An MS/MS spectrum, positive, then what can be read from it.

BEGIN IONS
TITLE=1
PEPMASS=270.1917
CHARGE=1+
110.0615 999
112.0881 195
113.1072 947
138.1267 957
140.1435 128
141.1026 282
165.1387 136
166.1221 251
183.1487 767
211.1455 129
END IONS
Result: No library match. Formula candidates: C12H24N5O2+ 0.27. By mass alone: 165.1387 C10H17N2+, 140.1435 C9H18N+, 113.1072 C6H13N2+, 110.0615 C6H8NO+. Retention time: 314 s.

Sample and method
Species named by the depositors: Environmental
Instrument: Agilent 6545 LC/Q-TOF
Sample metadata: treatment: Hydrocortisone; medium: GAM medium
Project: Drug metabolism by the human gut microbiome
Keywords: Human microbiome, drug metabolism
Accession: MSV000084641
